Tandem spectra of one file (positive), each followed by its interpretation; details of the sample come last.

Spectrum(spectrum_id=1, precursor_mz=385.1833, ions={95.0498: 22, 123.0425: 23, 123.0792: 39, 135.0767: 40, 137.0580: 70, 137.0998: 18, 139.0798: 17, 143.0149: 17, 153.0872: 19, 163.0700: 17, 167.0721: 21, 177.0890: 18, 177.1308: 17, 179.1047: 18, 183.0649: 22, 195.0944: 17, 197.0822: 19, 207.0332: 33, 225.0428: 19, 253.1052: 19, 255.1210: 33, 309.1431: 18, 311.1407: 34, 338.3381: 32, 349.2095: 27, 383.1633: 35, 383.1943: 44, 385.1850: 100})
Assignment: Likely siloxane background ion. A better scan would help confirm this. Confidence 0.93. tR 8.4 min.

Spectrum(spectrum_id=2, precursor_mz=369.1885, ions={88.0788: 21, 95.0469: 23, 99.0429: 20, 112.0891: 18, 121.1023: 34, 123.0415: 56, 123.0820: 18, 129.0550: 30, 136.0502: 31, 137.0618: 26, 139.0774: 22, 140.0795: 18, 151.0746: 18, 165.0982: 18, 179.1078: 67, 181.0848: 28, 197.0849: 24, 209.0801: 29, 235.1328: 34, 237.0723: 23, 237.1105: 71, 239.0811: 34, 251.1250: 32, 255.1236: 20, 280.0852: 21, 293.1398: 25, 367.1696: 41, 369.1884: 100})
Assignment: Fragments with one fitting formula: 121.1023 C9H13+. Formula candidates: C17H30NaO7+, score 0.09. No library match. tR 8.6 min.

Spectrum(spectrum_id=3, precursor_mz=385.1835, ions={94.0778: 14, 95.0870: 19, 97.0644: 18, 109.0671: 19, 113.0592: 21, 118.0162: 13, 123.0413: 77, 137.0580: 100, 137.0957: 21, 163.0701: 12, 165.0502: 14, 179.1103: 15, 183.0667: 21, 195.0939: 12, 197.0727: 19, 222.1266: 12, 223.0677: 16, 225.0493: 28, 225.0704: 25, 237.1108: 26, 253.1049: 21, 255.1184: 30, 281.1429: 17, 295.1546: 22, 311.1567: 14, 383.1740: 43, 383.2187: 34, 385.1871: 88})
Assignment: Formula: undetermined. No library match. tR 9.0 min.

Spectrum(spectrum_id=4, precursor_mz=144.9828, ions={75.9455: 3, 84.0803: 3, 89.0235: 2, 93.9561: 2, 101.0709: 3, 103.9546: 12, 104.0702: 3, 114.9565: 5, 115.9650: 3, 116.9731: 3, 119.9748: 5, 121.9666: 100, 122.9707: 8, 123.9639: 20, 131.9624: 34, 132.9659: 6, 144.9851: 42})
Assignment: Likely inorganic or metal-containing ion. Confidence 0.80. tR 8.7 min.

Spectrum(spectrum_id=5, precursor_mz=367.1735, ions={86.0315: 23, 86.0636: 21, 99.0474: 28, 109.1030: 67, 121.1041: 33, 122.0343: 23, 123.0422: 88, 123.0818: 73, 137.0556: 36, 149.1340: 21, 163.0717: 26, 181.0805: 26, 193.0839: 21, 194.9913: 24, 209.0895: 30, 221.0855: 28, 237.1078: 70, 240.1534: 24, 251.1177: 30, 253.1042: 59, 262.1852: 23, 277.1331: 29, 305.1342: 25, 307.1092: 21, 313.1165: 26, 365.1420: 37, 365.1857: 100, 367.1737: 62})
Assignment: Fragments with one fitting formula: 122.0343 C5H4N3O+. Formula: undetermined. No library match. tR 8.5 min.

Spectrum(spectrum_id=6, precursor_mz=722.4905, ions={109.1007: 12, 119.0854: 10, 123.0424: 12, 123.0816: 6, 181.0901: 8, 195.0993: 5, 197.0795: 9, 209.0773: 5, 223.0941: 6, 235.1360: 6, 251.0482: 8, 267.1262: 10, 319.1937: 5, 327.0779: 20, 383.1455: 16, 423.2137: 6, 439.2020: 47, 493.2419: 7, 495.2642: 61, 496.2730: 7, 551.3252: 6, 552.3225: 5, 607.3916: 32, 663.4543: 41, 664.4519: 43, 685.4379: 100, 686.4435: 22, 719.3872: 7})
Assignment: Fragments with one fitting formula: 123.0816 C8H11O+, 119.0854 C9H11+, 109.1007 C8H13+. Formula: undetermined. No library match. tR 8.5 min.

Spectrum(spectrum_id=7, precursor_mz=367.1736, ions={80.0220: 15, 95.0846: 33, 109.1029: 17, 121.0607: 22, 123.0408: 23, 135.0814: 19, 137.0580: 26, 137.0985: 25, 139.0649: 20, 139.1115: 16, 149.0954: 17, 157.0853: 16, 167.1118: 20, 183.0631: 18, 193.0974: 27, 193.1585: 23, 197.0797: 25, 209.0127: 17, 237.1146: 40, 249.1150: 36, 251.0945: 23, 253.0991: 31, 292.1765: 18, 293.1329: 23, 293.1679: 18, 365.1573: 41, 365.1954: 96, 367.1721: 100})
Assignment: Ion formula probably C17H28NaO7+. The call may need more than this one scan. tR 8.9 min.

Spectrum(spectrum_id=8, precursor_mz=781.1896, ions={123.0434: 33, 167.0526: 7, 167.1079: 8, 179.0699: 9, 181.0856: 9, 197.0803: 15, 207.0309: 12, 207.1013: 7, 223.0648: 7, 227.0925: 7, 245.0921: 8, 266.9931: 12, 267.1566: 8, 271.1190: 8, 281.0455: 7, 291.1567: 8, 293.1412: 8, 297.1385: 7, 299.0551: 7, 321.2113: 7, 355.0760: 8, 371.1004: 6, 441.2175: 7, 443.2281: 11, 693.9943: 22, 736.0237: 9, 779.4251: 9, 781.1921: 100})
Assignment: Fragments with one fitting formula: 167.1079 C10H15O2+. Formula: undetermined. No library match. tR 8.8 min.

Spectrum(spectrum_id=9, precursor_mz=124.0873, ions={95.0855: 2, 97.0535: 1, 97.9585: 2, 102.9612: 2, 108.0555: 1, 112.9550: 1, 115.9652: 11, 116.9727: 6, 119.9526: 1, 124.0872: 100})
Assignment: Composition C6H10N3+; not identified further. A better scan would help confirm this. tR 8.6 min.

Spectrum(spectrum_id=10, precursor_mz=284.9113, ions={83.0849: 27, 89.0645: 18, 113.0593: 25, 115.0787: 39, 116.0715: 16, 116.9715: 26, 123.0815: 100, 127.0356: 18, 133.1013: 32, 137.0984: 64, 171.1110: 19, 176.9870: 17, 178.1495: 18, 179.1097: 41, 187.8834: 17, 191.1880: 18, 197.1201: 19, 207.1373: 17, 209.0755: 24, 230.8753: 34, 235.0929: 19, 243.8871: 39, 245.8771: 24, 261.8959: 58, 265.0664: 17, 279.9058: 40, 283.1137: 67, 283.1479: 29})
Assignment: Fragments with one fitting formula: 83.0849 C6H11+. Formula: undetermined. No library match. tR 9.0 min.

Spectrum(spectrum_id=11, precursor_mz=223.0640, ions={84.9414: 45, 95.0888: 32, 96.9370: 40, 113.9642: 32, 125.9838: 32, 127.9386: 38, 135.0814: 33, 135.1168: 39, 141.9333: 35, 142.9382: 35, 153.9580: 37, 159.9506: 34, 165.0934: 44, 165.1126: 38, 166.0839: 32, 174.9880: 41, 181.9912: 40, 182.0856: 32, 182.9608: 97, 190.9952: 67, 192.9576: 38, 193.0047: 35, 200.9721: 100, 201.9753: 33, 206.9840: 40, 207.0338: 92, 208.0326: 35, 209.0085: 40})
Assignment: Fragments with one fitting formula: 135.0814 C9H11O+. Formula: undetermined. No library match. tR 8.4 min.

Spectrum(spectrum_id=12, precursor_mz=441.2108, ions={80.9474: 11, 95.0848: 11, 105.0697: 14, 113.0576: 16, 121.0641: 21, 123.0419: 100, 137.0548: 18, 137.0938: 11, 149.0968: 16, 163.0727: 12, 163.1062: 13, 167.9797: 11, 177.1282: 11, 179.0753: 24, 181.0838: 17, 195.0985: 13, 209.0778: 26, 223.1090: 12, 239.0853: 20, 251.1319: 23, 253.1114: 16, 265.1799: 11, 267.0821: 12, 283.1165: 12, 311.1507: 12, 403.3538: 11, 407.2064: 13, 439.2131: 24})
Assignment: Mass differences fit C6H8O6 to 265.1799. Fragments with one fitting formula: 149.0968 C10H13O+, 105.0697 C8H9+. Formula: undetermined. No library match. tR 9.0 min.

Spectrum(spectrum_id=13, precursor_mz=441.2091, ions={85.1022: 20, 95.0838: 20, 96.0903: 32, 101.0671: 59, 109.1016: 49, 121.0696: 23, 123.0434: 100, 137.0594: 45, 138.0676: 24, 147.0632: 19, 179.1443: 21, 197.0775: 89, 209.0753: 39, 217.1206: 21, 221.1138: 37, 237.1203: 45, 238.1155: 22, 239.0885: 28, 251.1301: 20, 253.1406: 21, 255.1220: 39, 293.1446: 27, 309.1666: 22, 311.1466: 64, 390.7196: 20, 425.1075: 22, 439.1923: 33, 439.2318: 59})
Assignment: Mass differences fit C5H8O4 to 309.1666. Fragments with one fitting formula: 109.1016 C8H13+, 85.1022 C6H13+. Formula: undetermined. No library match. tR 8.5 min.

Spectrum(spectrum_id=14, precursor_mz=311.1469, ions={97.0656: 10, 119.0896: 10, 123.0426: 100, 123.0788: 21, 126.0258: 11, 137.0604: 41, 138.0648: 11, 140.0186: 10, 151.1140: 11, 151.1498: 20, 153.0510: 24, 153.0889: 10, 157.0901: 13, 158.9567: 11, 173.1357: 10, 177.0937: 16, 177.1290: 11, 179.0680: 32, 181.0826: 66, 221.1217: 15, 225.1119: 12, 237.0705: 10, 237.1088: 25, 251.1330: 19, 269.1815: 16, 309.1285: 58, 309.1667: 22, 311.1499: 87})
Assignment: Fragments with one fitting formula: 97.0656 C6H9O+. Formula: undetermined. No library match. tR 8.8 min.

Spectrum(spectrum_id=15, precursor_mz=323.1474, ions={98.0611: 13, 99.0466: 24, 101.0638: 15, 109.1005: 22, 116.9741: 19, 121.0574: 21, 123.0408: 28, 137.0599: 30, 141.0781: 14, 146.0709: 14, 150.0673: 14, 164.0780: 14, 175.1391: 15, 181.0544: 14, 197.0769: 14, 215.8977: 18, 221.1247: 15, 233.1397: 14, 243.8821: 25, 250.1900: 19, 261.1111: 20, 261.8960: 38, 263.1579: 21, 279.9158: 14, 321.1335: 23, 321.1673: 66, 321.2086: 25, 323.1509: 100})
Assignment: Fragments with one fitting formula: 146.0709 C8H8N3+, 98.0611 C5H8NO+. Formula: undetermined. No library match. tR 8.6 min.

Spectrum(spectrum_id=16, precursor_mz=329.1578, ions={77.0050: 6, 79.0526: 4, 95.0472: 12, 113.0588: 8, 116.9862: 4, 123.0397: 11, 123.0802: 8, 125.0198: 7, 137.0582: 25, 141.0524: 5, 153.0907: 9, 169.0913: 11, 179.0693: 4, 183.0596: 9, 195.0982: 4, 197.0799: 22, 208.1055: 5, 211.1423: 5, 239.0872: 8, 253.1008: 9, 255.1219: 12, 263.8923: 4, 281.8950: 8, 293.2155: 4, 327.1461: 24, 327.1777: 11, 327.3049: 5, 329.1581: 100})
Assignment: Ion formula probably C14H26NaO7+. tR 8.8 min.

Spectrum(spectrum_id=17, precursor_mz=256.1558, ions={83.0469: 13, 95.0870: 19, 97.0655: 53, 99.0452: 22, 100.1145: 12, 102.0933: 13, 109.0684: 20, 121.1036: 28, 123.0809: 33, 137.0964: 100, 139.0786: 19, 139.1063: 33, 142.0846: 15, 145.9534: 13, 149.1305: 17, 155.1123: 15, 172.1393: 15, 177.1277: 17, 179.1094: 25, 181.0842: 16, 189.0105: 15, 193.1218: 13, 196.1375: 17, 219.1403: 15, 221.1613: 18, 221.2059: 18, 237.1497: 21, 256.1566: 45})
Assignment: Ion formula probably C13H22NO4+. A better scan would help confirm this. tR 8.7 min.

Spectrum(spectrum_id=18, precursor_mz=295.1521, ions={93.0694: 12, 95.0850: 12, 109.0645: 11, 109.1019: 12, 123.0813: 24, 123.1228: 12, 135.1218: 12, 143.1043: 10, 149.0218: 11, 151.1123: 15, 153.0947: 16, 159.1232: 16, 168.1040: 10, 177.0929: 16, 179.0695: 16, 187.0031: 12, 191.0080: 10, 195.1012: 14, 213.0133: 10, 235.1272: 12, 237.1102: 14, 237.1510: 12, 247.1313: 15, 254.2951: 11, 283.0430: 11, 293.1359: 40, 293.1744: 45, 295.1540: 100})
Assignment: Ion formula probably C14H24NaO5+. The call may need more than this one scan. tR 8.5 min.

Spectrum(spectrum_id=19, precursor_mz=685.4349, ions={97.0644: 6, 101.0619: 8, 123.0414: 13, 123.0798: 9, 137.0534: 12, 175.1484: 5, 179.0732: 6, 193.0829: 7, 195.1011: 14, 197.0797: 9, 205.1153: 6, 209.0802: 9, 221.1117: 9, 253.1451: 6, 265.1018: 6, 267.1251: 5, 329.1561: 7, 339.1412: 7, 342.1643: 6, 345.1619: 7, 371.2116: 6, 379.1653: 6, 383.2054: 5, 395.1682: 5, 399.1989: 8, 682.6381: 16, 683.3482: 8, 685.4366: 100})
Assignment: Composition C42H63NaO4P+; not identified further. Another ion of the same compound would help confirm this. tR 8.5 min.

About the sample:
Species: Eggerthella lenta
Instrument: maXis
Preparation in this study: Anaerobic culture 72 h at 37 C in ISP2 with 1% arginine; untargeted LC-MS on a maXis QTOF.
Setting: anaerobic, 37 C
Strain: 1356FAA
Time: 72 h
Medium: ISP2 with 1% arginine
Method: maXis
Title: UCSF E lenta cultures of 30 isolates
Keywords: culture
